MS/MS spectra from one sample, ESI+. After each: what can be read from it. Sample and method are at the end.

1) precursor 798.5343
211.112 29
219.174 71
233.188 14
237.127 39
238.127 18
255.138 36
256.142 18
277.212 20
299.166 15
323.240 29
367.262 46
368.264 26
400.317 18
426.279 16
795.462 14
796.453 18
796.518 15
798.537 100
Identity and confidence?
Tentative composition C42H79NaO10P+. The selected precursor is its M+1 isotope peak. Confidence 0.61. tR 8.0 min.

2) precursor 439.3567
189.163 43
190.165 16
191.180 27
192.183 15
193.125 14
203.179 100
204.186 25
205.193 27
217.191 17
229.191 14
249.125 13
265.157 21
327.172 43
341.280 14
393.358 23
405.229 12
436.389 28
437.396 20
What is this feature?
Ion formula C30H47O2+; adduct and structure open. Much of the strong signal is not assigned to this ion. tR 7.9 min.

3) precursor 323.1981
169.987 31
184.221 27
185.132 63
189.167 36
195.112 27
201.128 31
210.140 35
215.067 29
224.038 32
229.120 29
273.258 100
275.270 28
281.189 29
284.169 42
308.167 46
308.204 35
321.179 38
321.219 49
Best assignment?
Ion formula C20H28NaO2+; adduct and structure open. Another ion of the same compound would help confirm this. Much of the strong signal is not assigned to this ion. tR 7.5 min.

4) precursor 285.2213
183.115 10
187.150 18
188.151 5
211.149 4 C16H19+ (loss of C4H10O)
225.166 17
243.174 100 C17H23O+ (loss of C3H6)
244.177 22
What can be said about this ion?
Tentative composition C20H29O+. A better scan would help confirm this. Confidence 0.82. tR 7.8 min.
Structure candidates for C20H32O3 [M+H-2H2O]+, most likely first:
- CC1=CC(=O)CC2C1(C)CCC(C)C2(C)CCC(C)CC(=O)O, p=30%
- other, p=70%

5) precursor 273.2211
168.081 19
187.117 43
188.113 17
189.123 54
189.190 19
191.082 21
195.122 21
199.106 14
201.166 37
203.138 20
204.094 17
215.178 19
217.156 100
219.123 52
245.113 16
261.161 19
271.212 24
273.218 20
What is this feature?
Ion formula C19H29O+; adduct and structure open. A better scan would help confirm this. Much of the strong signal is not assigned to this ion. tR 7.5 min.

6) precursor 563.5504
200.202 35
282.278 100 C18H36NO+
283.282 13
307.202 9
Which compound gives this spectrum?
Tentative composition C36H71N2O2+. A better scan would help confirm this. Confidence 0.81. tR 7.8 min.

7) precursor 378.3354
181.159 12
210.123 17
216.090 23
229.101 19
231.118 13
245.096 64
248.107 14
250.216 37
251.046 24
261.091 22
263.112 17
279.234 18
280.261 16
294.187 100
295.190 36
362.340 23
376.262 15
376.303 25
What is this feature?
Tentative composition C24H44NO2+. A better scan would help confirm this. Much of the strong signal is not assigned to this ion. tR 7.8 min.

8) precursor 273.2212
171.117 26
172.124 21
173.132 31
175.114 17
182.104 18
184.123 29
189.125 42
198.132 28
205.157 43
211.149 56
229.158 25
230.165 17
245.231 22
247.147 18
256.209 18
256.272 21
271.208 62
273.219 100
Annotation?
No confident match or formula. tR 7.9 min.

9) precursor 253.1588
178.077 7
180.092 5
182.107 5
185.136 6
195.081 17
197.133 21 C15H17+ (loss of C3H4O)
199.145 12
202.079 5
205.102 13 C16H13+ (loss of C2H8O)
206.106 7
209.094 9
210.103 10
220.128 8
223.111 20 C16H15O+ (loss of C2H6)
224.116 5
225.127 100 C16H17O+ (loss of C2H4)
226.131 26
253.159 48 C18H21O+ precursor
Identity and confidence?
Tentative composition C18H21O+. A better scan would help confirm this. Confidence 0.83. tR 7.7 min.

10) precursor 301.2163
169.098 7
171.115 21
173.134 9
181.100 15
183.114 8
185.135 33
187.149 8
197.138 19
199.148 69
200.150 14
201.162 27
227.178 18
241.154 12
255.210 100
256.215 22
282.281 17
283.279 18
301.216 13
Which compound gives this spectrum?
Ion formula C20H29O2+; adduct and structure open. tR 7.5 min.

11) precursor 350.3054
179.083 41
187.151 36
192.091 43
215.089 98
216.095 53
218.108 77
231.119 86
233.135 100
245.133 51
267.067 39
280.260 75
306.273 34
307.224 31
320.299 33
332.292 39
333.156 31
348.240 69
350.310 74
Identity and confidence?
Tentative composition C22H40NO2+. Much of the strong signal is not assigned to this ion. tR 7.8 min.

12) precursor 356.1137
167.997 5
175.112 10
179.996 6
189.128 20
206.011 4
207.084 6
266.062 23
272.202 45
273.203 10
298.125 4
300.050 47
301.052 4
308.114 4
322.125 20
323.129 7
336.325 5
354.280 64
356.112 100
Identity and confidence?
Tentative composition C20H22NOS2+. A better scan would help confirm this. tR 7.7 min.

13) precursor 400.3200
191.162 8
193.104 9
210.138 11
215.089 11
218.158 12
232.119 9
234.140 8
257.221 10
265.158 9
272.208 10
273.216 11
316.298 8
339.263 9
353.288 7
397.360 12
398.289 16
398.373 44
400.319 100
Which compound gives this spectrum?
Tentative composition C26H42NO2+. A better scan would help confirm this. tR 7.9 min.

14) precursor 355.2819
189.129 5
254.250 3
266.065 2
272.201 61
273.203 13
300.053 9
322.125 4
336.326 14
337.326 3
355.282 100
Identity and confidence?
Tentative composition C21H39O4+. A better scan would help confirm this. tR 7.7 min.

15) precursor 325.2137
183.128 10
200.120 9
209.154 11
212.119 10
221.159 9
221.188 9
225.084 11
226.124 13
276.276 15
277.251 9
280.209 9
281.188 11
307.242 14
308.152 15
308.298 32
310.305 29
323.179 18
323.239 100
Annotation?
Tentative composition C20H30NaO2+. Another ion of the same compound would help confirm this. Much of the strong signal is not assigned to this ion. tR 7.7 min.

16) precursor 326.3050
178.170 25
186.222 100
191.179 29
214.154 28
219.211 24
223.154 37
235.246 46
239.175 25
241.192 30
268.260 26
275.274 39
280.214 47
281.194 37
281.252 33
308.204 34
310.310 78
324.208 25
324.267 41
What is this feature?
Ion formula C20H40NO2+; adduct and structure open. tR 7.6 min.

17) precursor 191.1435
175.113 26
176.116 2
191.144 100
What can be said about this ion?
Tentative composition C13H19O+. A better scan would help confirm this. tR 7.5 min.

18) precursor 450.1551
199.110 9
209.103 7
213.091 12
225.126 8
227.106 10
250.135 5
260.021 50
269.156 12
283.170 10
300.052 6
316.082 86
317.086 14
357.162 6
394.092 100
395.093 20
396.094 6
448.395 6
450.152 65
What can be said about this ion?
Tentative formulas, best first: C20H29NNaO7S+, score 0.19. Losses from the precursor: C4H8 to 394.092. tR 7.6 min.

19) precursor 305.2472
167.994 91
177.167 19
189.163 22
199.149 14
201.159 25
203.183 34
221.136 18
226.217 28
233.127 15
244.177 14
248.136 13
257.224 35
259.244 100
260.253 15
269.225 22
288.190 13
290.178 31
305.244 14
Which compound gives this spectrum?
Tentative composition C20H33O2+. Much of the strong signal is not assigned to this ion. tR 8.0 min.

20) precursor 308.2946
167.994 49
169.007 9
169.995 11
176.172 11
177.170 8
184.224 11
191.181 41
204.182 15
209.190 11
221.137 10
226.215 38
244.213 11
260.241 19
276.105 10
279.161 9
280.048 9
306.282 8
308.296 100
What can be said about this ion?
Tentative composition C20H38NO+. tR 8.0 min.

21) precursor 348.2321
191.083 5
194.089 11
203.087 10
215.086 10
216.094 26 C17H12+•
217.098 9
218.108 8
219.112 8
228.098 5
229.102 19
230.108 9
231.116 100 C18H15+ (loss of C6H15NO)
232.120 27
233.132 12 C18H17+ (loss of C6H13NO)
253.159 13 C18H21O+ (loss of C6H9N)
255.118 12
297.259 8
346.352 7
Which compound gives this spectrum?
Tentative composition C24H30NO+. Confidence 0.82. tR 7.7 min.
Structure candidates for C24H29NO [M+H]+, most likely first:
- Dexclamol, CC(C)C1(O)CCN2CC3c4ccccc4CCc4cccc(c43)C2C1, p=13%
- other, p=87%

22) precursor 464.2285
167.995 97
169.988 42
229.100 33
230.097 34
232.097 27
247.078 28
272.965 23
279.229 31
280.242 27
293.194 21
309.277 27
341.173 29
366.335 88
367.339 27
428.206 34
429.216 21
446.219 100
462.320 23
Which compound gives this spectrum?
Tentative composition C24H34NO8+. A better scan would help confirm this. Much of the strong signal is not assigned to this ion. tR 7.6 min.

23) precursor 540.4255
283.263 32 C18H35O2+
284.266 6
340.320 100 C21H42NO2+
341.324 20
366.335 7 C23H44NO2+ (loss of C8H14O4)
540.424 7 C31H58NO6+ precursor
Best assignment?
C31H58NO6+; most likely C31H57NO6 as [M+H]+. No structure assigned. Class: Fatty Acyls. Confidence 0.81. tR 7.5 min.
Structure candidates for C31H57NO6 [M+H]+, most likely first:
- CCCCCCCCCCCCCCCC(=O)OCCN1C(C)(C)CC(OC(=O)CCC(=O)O)CC1(C)C (in silico), p=23%
- other, p=77%

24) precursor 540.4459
177.115 18
191.184 10
193.103 7
195.125 14 C11H17NO2+•
207.118 10
219.138 7 C14H19O2+
221.134 20
233.094 10
239.149 14 C10H23O6+
240.150 9
281.191 10
283.174 31 C12H27O7+
299.191 11
310.146 7
327.200 100 C14H31O8+
328.201 9
538.350 7
538.417 7
Which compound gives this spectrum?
C28H62NO8+; most likely C28H58O8 as [M+NH4]+. No structure assigned. Confidence 0.74. tR 8.0 min.
Structure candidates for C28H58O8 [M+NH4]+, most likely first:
- CCCCCCCCCCCCCCOCCOCCOCCOCCOCCOCCOCCO, p=45%
- other, p=55%

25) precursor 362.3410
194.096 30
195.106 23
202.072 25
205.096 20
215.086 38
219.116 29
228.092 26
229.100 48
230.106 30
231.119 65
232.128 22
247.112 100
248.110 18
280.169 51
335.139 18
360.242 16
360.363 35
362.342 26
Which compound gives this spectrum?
Ion formula C24H44NO+; adduct and structure open. A better scan would help confirm this. Much of the strong signal is not assigned to this ion. tR 7.5 min.

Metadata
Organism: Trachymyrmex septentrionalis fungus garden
MS platform: maXis
Study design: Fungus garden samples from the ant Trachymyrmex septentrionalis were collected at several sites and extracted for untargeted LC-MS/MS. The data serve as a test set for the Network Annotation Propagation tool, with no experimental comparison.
Method: C18 reversed phase, ESI, maXis Q-TOF
Extract: dichloromethane/methanol
Material: fungus garden
Project: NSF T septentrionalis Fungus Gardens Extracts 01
